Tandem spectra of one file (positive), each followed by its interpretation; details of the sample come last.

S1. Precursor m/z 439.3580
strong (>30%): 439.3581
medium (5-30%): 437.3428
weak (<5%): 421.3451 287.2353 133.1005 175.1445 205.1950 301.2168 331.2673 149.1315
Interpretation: Ion formula probably C30H47O2+. RT = 5.8 min

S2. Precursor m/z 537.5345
strong (>30%): 282.2785 [C18H36NO+] 537.5359 [C34H69N2O2+ precursor] 299.3046 [C18H39N2O+]
medium (5-30%): 281.2969 283.2823 534.3868 535.4017 300.3092
weak (<5%): 534.4315 301.3209
Interpretation: [M+H]+ of C34H68N2O2; a weak lead is N-[2-(hexadecanoylamino)ethyl]hexadecanamide, CCCCCCCCCCCCCCCC(=O)NCCNC(=O)CCCCCCCCCCCCCCC or something close to it. Class: Fatty Acyls. A better scan would help confirm this. RT = 6.0 min.
Chance of each structure for C34H68N2O2 [M+H]+: N-[2-(hexadecanoylamino)ethyl]hexadecanamide, CCCCCCCCCCCCCCCC(=O)NCCNC(=O)CCCCCCCCCCCCCCC 0.63 | something else 0.37

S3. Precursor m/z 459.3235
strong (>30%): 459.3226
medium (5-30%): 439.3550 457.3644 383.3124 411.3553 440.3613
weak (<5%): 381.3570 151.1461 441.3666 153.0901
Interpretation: Ion formula probably C30H44NaO2+. Another ion of the same compound would help confirm this. RT = 5.7 min

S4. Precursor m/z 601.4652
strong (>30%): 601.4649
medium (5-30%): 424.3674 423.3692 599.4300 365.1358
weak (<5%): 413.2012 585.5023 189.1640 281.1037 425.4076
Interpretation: Ion formula probably C32H66NaO8+. Another ion of the same compound would help confirm this. RT = 6.1 min

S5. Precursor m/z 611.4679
strong (>30%): 423.3619 [C30H47O+] 424.3659
medium (5-30%): 425.3670
weak (<5%): 423.3118 [C25H43O5+] 609.4590 205.1942 405.3539
Interpretation: Likely formula C39H62O5 ([M+H]+, ion C39H63O5+). Class: Prenol lipids. RT = 6.2 min

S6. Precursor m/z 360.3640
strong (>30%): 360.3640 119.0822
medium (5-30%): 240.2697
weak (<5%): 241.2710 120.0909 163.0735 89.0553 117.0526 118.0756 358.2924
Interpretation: Composition C25H46N+; not identified further. A better scan would help confirm this. RT = 5.5 min

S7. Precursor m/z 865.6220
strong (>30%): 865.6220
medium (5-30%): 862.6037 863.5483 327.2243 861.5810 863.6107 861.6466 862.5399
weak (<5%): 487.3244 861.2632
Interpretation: Ion formula probably C44H90NaO14+. Another ion of the same compound would help confirm this. RT = 6.0 min

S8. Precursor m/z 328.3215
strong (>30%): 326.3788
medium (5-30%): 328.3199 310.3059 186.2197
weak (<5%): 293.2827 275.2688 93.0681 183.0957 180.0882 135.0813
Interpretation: Ion formula probably C20H42NO2+. Much of the strong signal is not assigned to this ion. RT = 5.6 min

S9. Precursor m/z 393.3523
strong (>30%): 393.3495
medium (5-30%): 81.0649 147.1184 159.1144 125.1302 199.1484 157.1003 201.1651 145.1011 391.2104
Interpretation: Composition C29H45+; not identified further. A better scan would help confirm this. RT = 5.8 min

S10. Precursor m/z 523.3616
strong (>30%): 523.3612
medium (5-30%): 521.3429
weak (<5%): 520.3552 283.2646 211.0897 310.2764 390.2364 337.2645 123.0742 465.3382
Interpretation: Ion formula probably C28H52NaO7+. A better scan would help confirm this. RT = 5.5 min

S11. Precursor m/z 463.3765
strong (>30%): 427.3578 [C29H47O2+ (2 H2O lost)] 381.3503 [C28H45+ (CH6O4 lost)] 399.3627 [C28H47O+ (CH2O2 + H2O lost)] 383.3142 [C23H43O4+ (C6H8 lost)]
medium (5-30%): 287.2046 205.1169 409.3518 461.3334 428.3592 445.3615 [C29H49O3+ (H2O lost)]
Interpretation: Ion formula probably C29H51O4+. RT = 5.8 min

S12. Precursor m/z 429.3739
strong (>30%): 429.3737 [C29H49O2+ precursor]
medium (5-30%): 411.3615 [C29H47O+ (H2O lost)]
weak (<5%): 427.3602 393.3516 [C29H45+ (2 H2O lost)] 412.3634 271.2029 [C19H27O+] 394.3523 173.1323 [C13H17+] 175.1115 [C12H15O+] 135.1138
Interpretation: Ion formula probably C29H49O2+. RT = 6.1 min

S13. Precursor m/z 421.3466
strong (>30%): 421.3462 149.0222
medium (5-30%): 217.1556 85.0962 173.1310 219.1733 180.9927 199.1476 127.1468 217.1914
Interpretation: Ion formula probably C30H45O+. A better scan would help confirm this. RT = 6.2 min

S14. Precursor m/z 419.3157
strong (>30%): 149.0212 [C8H5O3+] 217.1592 [C15H21O+] 127.1407
medium (5-30%): 85.1001 [C6H13+] 167.0316 [C8H7O4+] 121.1009 [C9H13+] 218.1610 150.0331 417.3277 417.3693
Interpretation: Ion formula probably C26H43O4+. Class: Benzene and substituted derivatives. RT = 6.2 min

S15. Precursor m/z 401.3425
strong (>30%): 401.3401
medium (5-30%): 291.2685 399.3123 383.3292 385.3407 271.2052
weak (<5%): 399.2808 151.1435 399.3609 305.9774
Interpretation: Ion formula probably C27H45O2+. RT = 5.8 min

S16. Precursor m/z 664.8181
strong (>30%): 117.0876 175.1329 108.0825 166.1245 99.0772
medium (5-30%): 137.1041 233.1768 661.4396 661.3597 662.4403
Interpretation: Not annotated. RT = 6.2 min

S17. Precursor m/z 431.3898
strong (>30%): 413.3775 [C29H49O+ (H2O lost)]
medium (5-30%): 414.3739 395.3661 [C29H47+ (2 H2O lost)] 431.3849 [C29H51O2+ precursor] 429.3123 396.3691 429.3677 81.0673 197.0058 275.2720 [C20H35+]
Interpretation: Ion formula probably C29H51O2+. RT = 5.7 min

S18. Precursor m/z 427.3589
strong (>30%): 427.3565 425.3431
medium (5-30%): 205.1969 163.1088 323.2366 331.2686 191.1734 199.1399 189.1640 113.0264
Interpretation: Ion formula probably C29H47O2+. A better scan would help confirm this. RT = 5.7 min

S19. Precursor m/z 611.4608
strong (>30%): 423.3634 [C30H47O+] 424.3666
medium (5-30%): 425.3747 [C30H49O+] 205.1965 327.2667 [C23H35O+] 108.0835 608.4684 189.1615 [C14H21+] 233.1743 [C12H25O4+]
weak (<5%): 279.1974
Interpretation: Likely formula C39H62O5 ([M+H]+, ion C39H63O5+). A better scan would help confirm this. RT = 6.2 min

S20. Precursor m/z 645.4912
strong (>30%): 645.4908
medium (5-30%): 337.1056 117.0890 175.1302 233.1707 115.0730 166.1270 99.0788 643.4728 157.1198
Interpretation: Ion formula probably C34H70NaO9+. Another ion of the same compound would help confirm this. RT = 6.0 min

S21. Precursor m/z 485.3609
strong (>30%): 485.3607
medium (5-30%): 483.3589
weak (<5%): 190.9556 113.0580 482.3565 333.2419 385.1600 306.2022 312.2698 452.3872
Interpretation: Ion formula probably C29H50NaO4+. Another ion of the same compound would help confirm this. RT = 5.6 min

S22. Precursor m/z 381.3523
strong (>30%): 381.3535 [C28H45+ precursor]
medium (5-30%): 159.1149 [C12H15+] 145.0983 133.0991 [C10H13+]
weak (<5%): 173.1325 [C13H17+] 147.1156 [C11H15+] 161.1322 [C12H17+] 81.0664 201.1650 [C15H21+] 261.2556 [C19H33+]
Interpretation: Ion formula probably C28H45+. A better scan would help confirm this. RT = 5.8 min

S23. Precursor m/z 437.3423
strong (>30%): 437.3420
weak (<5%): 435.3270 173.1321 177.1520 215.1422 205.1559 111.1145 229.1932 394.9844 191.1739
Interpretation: Ion formula probably C30H45O2+. A better scan would help confirm this. RT = 5.7 min

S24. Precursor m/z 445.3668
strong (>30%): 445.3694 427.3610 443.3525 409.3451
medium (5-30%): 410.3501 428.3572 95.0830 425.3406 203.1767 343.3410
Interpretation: Ion formula probably C29H49O3+. RT = 5.6 min

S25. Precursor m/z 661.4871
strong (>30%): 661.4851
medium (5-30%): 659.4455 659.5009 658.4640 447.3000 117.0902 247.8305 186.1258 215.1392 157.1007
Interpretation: Ion formula probably C34H70NaO10+. Another ion of the same compound would help confirm this. RT = 5.6 min

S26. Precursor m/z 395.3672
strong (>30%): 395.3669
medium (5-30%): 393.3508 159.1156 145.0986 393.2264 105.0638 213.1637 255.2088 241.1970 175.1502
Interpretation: Ion formula probably C29H47+. RT = 5.7 min

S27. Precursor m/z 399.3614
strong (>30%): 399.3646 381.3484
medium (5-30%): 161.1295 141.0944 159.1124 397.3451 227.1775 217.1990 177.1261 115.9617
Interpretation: Ion formula probably C28H47O+. RT = 5.8 min

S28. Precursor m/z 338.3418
strong (>30%): 338.3425 [C22H44NO+ precursor]
medium (5-30%): 321.3152 [C22H41O+ (NH3 lost)] 303.3054 [C22H39+ (H2O + NH3 lost)] 322.3201
weak (<5%): 83.0816 95.0821 121.0967 198.1841 [C12H24NO+] 114.0887 219.2122
Interpretation: Probably FA 22:1 amide, C22H43NO, as [M+H]+. RT = 5.9 min

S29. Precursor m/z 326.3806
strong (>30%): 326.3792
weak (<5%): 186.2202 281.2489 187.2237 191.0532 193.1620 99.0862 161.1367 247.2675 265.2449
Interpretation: Ion formula probably C22H48N+. A better scan would help confirm this. RT = 5.5 min

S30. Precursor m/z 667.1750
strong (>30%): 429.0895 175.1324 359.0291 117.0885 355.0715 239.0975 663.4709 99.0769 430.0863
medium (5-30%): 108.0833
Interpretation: Reads as siloxane background ion. A better scan would help confirm this. RT = 6.1 min

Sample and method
Organism: Homo sapiens
MS platform: maXis
Study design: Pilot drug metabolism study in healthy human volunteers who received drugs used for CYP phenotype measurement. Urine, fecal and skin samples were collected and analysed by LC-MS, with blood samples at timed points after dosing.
Sample metadata: material: skin; clinical group: healthy
Study: DrugMetabolism
MassIVE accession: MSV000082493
